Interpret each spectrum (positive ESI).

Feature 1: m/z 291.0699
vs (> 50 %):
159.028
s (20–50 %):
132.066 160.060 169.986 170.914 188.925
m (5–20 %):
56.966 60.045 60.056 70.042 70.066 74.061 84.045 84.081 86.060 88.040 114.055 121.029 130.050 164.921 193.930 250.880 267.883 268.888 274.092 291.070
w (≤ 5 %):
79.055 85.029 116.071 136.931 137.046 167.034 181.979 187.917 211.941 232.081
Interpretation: [M+Na]+ of C10H12N4O5; a weak lead is Inosine, O=c1nc[nH]c2c1ncn2C1OC(CO)C(O)C1O or something close to it. This scan alone may not settle the call. Confidence 0.60. RT = 50 s.
Candidates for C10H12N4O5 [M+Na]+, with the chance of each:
- Inosine, O=c1nc[nH]c2c1ncn2C1OC(CO)C(O)C1O (25%)
- O=C1N=CN=C2C1C=NN2C1OC(CO)C(O)C1O (4%)
- something else (71%)
Peak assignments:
- 291.070 C10H12N4NaO5+ precursor
- 160.060 C6H10NO4+ loss of C4H2N3NaO
- 159.028 C5H4N4NaO+ loss of C5H8O4
- 132.066 C5H10NO3+ loss of C5H2N3NaO2
- 130.050 C5H8NO3+ loss of C5H4N3NaO2
- 121.029 C7H5O2+ loss of C3H7N4NaO3
- 114.055 C5H8NO2+ loss of C5H4N3NaO3
- 88.040 C3H6NO2+
- 86.060 C4H8NO+
- 84.081 C5H10N+
- 84.045 C4H6NO+
- 74.061 C3H8NO+
- 70.066 C4H8N+
- 60.045 C2H6NO+

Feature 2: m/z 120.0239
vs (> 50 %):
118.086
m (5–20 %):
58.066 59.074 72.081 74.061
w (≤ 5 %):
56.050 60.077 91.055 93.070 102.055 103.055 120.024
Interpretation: Unassigned. RT = 50 s

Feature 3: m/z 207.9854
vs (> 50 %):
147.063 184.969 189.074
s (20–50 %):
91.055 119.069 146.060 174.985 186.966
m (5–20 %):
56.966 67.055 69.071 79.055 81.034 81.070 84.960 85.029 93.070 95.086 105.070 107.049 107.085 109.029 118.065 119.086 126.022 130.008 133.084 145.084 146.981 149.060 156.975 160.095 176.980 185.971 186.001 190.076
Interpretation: Unassigned. RT = 50 s

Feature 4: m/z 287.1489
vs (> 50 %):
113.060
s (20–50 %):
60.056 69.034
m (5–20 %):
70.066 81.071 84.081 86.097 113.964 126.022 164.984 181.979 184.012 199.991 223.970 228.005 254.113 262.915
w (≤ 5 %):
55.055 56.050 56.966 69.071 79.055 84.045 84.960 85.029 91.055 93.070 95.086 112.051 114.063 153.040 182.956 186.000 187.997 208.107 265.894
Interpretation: Low-mass fragments fit 113.060 C6H9O2+, 86.097 C5H12N+, 84.081 C5H10N+, 81.071 C6H9+, 70.066 C4H8N+, 69.034 C4H5O+. RT = 51 s

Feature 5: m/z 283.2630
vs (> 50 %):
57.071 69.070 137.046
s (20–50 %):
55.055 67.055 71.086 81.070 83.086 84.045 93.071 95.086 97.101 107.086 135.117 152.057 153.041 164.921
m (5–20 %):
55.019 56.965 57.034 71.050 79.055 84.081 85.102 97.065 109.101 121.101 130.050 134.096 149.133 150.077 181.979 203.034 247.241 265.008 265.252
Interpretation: Ion formula C18H35O2+; adduct and structure open. Confidence 1.00. RT = 51 s.
Peak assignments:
- 149.133 C11H17+ loss of C7H18O2
- 135.117 C10H15+ loss of C8H20O2
- 121.101 C9H13+ loss of C9H22O2
- 109.101 C8H13+ loss of C10H22O2
- 107.086 C8H11+ loss of C10H24O2
- 97.101 C7H13+ loss of C11H22O2
- 97.065 C6H9O+ loss of C12H26O
- 95.086 C7H11+ loss of C11H24O2
- 93.071 C7H9+ loss of C11H26O2
- 85.102 C6H13+ loss of C12H22O2
- 83.086 C6H11+
- 81.070 C6H9+
- 79.055 C6H7+
- 71.086 C5H11+
- 71.050 C4H7O+
- 69.070 C5H9+
- 67.055 C5H7+
- 57.071 C4H9+
- 57.034 C3H5O+
- 55.055 C4H7+
- 55.019 C3H3O+

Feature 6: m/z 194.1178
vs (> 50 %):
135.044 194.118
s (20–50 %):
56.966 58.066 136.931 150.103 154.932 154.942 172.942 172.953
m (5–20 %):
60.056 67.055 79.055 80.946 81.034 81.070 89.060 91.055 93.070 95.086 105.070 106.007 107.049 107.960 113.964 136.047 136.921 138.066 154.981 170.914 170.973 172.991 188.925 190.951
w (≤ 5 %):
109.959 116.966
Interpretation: C11H16NO2+; most likely C11H15NO2 as [M+H]+. No structure assigned. RT = 52 s

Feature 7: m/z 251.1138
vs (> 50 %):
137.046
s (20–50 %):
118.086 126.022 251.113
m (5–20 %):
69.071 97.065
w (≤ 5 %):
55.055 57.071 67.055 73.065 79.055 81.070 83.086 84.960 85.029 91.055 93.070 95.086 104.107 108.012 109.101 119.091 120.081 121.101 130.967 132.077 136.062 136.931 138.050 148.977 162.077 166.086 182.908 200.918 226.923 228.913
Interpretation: Tentative formulas, best first: C11H15N4O3+ (73% of fragment height). Under C11H15N4O3+: fragments: 137.046 C5H5N4O+, 118.086 C5H12NO2+, 97.065 C6H9O+, 95.086 C7H11+, 69.071 C5H9+. RT = 52 s

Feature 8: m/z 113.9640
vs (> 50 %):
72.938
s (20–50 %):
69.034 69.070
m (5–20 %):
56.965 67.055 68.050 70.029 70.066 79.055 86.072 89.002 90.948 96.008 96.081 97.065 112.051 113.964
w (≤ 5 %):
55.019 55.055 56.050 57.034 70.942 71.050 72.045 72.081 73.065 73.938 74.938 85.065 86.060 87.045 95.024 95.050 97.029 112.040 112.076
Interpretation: No annotation. RT = 53 s

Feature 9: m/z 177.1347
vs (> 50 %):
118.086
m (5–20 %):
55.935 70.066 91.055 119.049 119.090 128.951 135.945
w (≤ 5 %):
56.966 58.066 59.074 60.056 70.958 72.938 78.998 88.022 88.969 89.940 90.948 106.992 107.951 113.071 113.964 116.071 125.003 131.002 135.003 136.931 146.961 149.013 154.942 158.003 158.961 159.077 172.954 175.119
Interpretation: Tentative composition C6H17N4O2+. The call may need more than this one scan. Confidence 0.82. RT = 53 s.
Candidates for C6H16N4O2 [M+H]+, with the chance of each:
- NC(N)=NCCNCC(O)CO (in silico) (11%)
- 2-[(4S)-4-amino-5,5-dihydroxypentyl]guanidine, NC(N)=NCCCC(N)C(O)O (4%)
- something else (85%)
Peak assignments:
- 118.086 C5H12NO2+ loss of CH5N3
- 70.066 C4H8N+ loss of C2H9N3O2
- 58.066 C3H8N+ loss of C3H9N3O2

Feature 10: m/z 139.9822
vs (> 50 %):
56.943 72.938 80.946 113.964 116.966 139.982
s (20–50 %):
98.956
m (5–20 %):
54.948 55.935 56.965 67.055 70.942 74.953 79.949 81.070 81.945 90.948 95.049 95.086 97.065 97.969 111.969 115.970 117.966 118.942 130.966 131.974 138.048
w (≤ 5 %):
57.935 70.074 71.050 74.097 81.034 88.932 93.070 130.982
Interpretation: Reads as inorganic or metal-containing ion. Confidence 0.80. RT = 53 s

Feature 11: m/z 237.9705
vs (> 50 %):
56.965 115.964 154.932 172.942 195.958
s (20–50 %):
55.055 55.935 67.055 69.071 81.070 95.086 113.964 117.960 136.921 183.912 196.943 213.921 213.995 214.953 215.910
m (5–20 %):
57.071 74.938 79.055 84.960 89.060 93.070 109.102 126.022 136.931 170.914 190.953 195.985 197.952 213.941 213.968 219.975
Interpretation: Reads as inorganic or metal-containing ion. Confidence 0.80. RT = 54 s

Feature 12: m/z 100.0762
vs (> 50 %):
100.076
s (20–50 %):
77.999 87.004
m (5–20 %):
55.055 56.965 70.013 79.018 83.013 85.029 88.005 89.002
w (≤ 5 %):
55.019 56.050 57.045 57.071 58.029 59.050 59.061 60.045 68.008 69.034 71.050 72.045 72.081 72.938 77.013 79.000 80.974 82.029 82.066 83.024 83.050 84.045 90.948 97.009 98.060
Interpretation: C5H10NO+; most likely C5H9NO as [M+H]+. No structure assigned. RT = 54 s

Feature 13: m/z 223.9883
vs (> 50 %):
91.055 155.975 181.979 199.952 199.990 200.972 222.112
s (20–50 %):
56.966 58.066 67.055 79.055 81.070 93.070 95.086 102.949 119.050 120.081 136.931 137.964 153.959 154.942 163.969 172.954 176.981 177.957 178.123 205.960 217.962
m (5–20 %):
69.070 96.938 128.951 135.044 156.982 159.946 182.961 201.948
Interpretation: Reads as inorganic or metal-containing ion. This scan alone may not settle the call. Confidence 0.78. RT = 54 s

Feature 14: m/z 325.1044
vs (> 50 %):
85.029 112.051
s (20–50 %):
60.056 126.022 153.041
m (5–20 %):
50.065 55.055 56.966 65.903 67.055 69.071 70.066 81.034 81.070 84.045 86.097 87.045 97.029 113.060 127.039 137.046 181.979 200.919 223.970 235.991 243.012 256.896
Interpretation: Tentative composition C14H22KO6+. This ion alone may not settle the call. Confidence 0.69. RT = 56 s.
Peak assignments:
- 153.041 C4H9O6+ loss of C10H13K
- 137.046 C4H9O5+ loss of C10H13KO
- 127.039 C6H7O3+ loss of C8H15KO3
- 113.060 C6H9O2+
- 97.029 C5H5O2+
- 87.045 C4H7O2+
- 85.029 C4H5O2+
- 81.070 C6H9+
- 81.034 C5H5O+
- 69.071 C5H9+
- 67.055 C5H7+
- 55.055 C4H7+

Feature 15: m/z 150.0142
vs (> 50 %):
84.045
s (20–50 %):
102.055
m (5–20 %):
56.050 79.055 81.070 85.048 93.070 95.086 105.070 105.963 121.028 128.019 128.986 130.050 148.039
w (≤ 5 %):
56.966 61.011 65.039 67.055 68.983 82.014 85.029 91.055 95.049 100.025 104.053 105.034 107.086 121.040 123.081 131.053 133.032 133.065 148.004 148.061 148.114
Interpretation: No confident match or formula. RT = 56 s

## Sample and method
Source: Mus musculus
Mass spectrometer: Q Exactive
Preparation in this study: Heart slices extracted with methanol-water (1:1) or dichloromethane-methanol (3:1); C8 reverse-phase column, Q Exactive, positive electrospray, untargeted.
Sample: latitude and longitude as deposited: 35.19 N, 97.44 W; extract: methanol-water (1:1); method: C8 column, positive mode, Q Exactive; material: heart slices
Data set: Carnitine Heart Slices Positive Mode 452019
